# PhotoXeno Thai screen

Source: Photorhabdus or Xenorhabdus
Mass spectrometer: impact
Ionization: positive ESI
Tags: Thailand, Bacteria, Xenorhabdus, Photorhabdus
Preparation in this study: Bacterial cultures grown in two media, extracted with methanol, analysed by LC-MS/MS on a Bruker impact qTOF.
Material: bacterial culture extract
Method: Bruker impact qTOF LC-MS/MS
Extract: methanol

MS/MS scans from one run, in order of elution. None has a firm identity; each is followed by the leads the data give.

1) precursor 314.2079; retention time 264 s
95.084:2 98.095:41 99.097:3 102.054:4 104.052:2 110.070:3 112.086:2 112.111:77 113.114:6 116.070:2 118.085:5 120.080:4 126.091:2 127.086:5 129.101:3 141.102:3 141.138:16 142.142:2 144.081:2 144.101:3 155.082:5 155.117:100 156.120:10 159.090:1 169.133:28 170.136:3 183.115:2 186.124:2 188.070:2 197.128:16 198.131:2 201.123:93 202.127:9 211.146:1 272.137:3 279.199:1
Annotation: Likely formula C15H27N3O4 ([M+H]+, ion C15H28N3O4+). Likely class: Carboxylic acids and derivatives. Confidence 0.71.
Peaks: m/z 201.123 C9H17N2O3+ loss of C6H11NO | m/z 197.128 C10H17N2O2+ loss of C5H11NO2 | m/z 169.133 C9H17N2O+ loss of C6H11NO3 | m/z 155.117 C8H15N2O+ loss of C7H13NO3 | m/z 155.082 C7H11N2O2+ loss of C8H17NO2 | m/z 141.138 C8H17N2+ loss of C7H11NO4 | m/z 127.086 C6H11N2O+ loss of C9H17NO3 | m/z 118.085 C5H12NO2+ loss of C10H16N2O2 | m/z 112.111 C7H14N+ | m/z 102.054 C4H8NO2+ | m/z 98.095 C6H12N+

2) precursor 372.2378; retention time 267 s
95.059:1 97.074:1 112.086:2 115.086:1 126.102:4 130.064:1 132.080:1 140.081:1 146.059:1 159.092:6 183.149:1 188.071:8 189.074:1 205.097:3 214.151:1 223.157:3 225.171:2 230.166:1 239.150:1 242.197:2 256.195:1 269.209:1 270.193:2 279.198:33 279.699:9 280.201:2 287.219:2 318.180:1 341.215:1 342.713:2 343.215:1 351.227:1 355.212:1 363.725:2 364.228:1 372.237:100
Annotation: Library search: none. Formula: undetermined.

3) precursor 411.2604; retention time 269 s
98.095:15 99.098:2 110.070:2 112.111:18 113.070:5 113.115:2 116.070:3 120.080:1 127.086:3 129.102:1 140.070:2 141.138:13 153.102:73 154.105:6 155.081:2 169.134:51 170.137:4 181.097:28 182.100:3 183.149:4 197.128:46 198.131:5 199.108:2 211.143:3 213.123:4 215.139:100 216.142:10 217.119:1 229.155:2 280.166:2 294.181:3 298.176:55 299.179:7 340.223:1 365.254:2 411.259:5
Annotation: Likely formula C20H34N4O5 ([M+H]+, ion C20H35N4O5+). Confidence 0.87.
Peaks: m/z 411.259 C20H35N4O5+ (precursor) | m/z 215.139 C10H19N2O3+ loss of C10H16N2O2 | m/z 213.123 C10H17N2O3+ loss of C10H18N2O2 | m/z 197.128 C10H17N2O2+ | m/z 181.097 C9H13N2O2+ | m/z 169.134 C9H17N2O+ | m/z 153.102 C8H13N2O+ | m/z 141.138 C8H17N2+ | m/z 113.070 C5H9N2O+ | m/z 112.111 C7H14N+ | m/z 98.095 C6H12N+

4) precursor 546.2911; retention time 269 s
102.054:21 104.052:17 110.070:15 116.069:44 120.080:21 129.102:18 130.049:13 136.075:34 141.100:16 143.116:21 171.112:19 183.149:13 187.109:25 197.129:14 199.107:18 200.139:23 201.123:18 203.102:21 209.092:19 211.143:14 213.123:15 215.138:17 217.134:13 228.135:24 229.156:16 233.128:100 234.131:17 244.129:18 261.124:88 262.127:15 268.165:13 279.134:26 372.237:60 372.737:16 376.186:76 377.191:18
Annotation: Tentative composition C27H40N5O7+. Confidence 0.55.
Peaks: m/z 217.134 C13H17N2O+ | m/z 215.138 C10H19N2O3+ | m/z 213.123 C10H17N2O3+ | m/z 211.143 C11H19N2O2+ | m/z 209.092 C10H13N2O3+ | m/z 203.102 C8H15N2O4+ | m/z 201.123 C9H17N2O3+ | m/z 200.139 C9H18N3O2+ | m/z 199.107 C9H15N2O3+ | m/z 183.149 C10H19N2O+ | m/z 171.112 C8H15N2O2+ | m/z 143.116 C7H15N2O+ | m/z 141.100 C7H13N2O+ | m/z 136.075 C8H10NO+ | m/z 130.049 C5H8NO3+ | m/z 129.102 C6H13N2O+ | m/z 116.069 C5H10NO2+ | m/z 110.070 C5H8N3+ | m/z 102.054 C4H8NO2+

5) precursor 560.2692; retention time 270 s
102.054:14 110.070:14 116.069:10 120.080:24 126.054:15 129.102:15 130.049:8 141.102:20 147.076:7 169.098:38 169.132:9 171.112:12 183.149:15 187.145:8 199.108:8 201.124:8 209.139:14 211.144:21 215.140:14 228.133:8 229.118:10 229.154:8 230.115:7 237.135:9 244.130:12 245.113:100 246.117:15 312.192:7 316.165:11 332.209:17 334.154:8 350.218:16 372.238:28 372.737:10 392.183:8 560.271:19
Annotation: Likely formula C27H37N5O8 ([M+H]+, ion C27H38N5O8+). Confidence 0.74.
Possible structures for C27H37N5O8 [M+H]+ (probability): CC(N)C(=O)N1CCCC1C(=O)NC(Cc1ccccc1)C(=O)N1CCCC1C(=O)NC(CCC(=O)O)C(=O)O, p=0.32 | something else, p=0.68
Peaks: m/z 560.271 C27H38N5O8+ (precursor) | m/z 229.154 C11H21N2O3+ | m/z 229.118 C10H17N2O4+ | m/z 228.133 C10H18N3O3+ | m/z 211.144 C11H19N2O2+ | m/z 199.108 C9H15N2O3+ | m/z 187.145 C14H19+ | m/z 183.149 C10H19N2O+ | m/z 171.112 C8H15N2O2+ | m/z 169.132 C9H17N2O+ | m/z 169.098 C8H13N2O2+ | m/z 147.076 C5H11N2O3+ | m/z 141.102 C7H13N2O+ | m/z 130.049 C5H8NO3+ | m/z 129.102 C6H13N2O+ | m/z 126.054 C6H8NO2+ | m/z 116.069 C5H10NO2+ | m/z 110.070 C5H8N3+ | m/z 102.054 C4H8NO2+

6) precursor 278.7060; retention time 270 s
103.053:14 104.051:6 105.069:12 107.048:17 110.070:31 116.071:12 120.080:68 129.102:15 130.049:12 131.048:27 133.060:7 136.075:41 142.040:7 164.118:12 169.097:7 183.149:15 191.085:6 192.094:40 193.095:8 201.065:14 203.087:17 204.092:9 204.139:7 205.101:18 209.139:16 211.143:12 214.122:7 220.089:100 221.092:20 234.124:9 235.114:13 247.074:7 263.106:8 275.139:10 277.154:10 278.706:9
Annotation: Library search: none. Formula: undetermined.

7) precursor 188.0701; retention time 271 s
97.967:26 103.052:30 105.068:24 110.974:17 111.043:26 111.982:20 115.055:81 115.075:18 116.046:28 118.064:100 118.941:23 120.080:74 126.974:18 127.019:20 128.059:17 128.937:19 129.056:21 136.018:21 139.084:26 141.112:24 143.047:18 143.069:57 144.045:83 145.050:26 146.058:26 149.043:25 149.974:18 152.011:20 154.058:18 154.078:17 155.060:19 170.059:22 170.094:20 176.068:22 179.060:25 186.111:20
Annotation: Tentative composition C11H10NO2+. Much of the strong signal is not assigned to this ion.

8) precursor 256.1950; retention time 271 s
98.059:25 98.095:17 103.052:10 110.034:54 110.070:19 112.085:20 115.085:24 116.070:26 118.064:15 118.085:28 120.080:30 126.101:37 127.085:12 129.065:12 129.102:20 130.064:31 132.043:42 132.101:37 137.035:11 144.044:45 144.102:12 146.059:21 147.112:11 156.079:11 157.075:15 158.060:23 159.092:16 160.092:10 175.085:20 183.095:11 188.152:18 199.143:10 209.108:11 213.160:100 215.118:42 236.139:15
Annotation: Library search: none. Formula: undetermined. Small ions: 118.085 C5H12NO2+.

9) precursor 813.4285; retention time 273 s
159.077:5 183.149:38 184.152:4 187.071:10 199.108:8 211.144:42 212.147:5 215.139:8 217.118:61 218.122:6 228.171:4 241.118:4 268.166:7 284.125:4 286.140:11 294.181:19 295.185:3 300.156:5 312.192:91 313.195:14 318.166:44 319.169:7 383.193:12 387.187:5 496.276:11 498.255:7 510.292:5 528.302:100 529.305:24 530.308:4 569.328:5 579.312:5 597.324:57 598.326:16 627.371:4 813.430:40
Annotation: Likely formula C36H60N8O13 ([M+H]+, ion C36H61N8O13+). Confidence 0.81.
Peaks: m/z 813.430 C36H61N8O13+ (precursor) | m/z 215.139 C10H19N2O3+ | m/z 211.144 C11H19N2O2+ | m/z 199.108 C9H15N2O3+ | m/z 183.149 C10H19N2O+ | m/z 159.077 C6H11N2O3+

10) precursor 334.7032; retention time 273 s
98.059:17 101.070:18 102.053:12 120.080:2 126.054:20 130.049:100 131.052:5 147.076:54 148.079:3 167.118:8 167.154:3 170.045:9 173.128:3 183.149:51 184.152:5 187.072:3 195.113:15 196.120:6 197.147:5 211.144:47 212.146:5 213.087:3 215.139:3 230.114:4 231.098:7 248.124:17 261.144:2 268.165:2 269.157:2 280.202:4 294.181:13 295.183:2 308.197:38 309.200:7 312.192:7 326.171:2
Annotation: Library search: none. Formula: undetermined. Small ions: 102.053 C4H8NO2+, 101.070 C4H9N2O+.

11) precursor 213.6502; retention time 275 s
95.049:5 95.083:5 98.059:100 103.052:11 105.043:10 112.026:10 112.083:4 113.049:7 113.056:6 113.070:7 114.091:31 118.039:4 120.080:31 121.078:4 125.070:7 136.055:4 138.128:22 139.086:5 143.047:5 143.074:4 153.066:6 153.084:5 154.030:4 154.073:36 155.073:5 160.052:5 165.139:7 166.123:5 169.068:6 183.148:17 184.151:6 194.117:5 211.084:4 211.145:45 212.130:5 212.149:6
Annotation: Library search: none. Formula: undetermined.

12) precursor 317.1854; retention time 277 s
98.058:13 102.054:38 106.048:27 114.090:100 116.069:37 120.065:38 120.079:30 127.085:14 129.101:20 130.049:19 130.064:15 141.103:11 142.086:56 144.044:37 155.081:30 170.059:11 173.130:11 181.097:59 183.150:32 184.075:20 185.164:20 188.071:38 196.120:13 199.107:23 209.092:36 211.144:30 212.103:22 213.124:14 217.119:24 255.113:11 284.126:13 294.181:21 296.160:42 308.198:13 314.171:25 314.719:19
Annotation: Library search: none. Formula candidates: C18H25N2O3+ (83% of fragment height). Small ions: 116.069 C5H10NO2+, 106.048 C3H8NO3+, 102.054 C4H8NO2+.

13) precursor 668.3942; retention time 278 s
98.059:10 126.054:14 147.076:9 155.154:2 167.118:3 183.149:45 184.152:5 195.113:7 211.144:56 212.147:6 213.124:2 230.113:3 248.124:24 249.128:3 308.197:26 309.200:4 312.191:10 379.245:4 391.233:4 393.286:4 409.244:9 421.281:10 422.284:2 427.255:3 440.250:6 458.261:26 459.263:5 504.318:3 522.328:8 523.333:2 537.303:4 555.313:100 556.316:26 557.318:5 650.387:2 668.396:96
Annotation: [M+H]+ of C31H53N7O9; a weak lead is CCC(C)C(N)C(=O)N1CCCC1C(=O)N1CCCC1C(=O)NC(CC(C)C)C(=O)NC(C(=O)NC(CCC(N)=O)C(=O)O)C(C)O or something close to it. Likely class: Polypeptides. Confidence 0.52.
Possible structures for C31H53N7O9 [M+H]+ (probability): CCC(C)C(N)C(=O)N1CCCC1C(=O)N1CCCC1C(=O)NC(CC(C)C)C(=O)NC(C(=O)NC(CCC(N)=O)C(=O)O)C(C)O, p=0.37 | CCC(C)C(N)C(=O)N1CCCC1C(=O)N1CCCC1C(=O)NC(C(=O)NC(C(=O)NC(CCC(N)=O)C(=O)O)C(C)O)C(C)CC (in silico), p=0.03 | something else, p=0.60
Peaks: m/z 668.396 C31H54N7O9+ (precursor) | m/z 522.328 C26H44N5O6+ loss of C5H10N2O3 | m/z 440.250 C20H34N5O6+ | m/z 211.144 C11H19N2O2+ | m/z 195.113 C10H15N2O2+ | m/z 183.149 C10H19N2O+ | m/z 147.076 C5H11N2O3+ | m/z 126.054 C6H8NO2+ | m/z 98.059 C5H8NO+

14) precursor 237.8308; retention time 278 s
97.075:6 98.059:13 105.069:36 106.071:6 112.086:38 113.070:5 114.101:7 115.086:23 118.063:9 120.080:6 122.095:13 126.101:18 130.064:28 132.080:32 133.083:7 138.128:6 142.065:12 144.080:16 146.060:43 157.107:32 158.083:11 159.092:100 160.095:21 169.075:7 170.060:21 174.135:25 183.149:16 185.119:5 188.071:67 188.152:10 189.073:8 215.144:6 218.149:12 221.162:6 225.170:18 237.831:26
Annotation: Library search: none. Formula: undetermined.

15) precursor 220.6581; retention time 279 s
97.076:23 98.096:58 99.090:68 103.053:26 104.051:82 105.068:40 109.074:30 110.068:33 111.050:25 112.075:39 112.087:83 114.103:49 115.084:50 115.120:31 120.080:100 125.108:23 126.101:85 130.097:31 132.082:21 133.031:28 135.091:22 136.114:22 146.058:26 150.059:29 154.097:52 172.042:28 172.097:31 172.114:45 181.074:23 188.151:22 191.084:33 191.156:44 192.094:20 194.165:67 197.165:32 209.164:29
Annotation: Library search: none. Formula: undetermined.

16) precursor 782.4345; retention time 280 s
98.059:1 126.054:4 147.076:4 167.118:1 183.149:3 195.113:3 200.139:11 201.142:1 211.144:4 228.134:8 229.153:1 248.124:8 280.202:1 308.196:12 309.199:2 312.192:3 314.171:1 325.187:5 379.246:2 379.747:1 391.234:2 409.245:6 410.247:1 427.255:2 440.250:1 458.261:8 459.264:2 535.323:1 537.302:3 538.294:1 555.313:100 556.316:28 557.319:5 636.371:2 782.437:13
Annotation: [M+H]+ of C35H59N9O11; a weak lead is CCC(C)C(NC(=O)C(N)CC(N)=O)C(=O)N1CCCC1C(=O)N1CCCC1C(=O)NC(CC(C)C)C(=O)NC(C(=O)NC(CCC(N)=O)C(=O)O)C(C)O or something close to it. Likely class: Polypeptides. Confidence 0.52.
Possible structures for C35H59N9O11 [M+H]+ (probability): CCC(C)C(NC(=O)C(N)CC(N)=O)C(=O)N1CCCC1C(=O)N1CCCC1C(=O)NC(CC(C)C)C(=O)NC(C(=O)NC(CCC(N)=O)C(=O)O)C(C)O, p=0.26 | something else, p=0.74
Peaks: m/z 782.437 C35H60N9O11+ (precursor) | m/z 211.144 C11H19N2O2+ | m/z 200.139 C9H18N3O2+
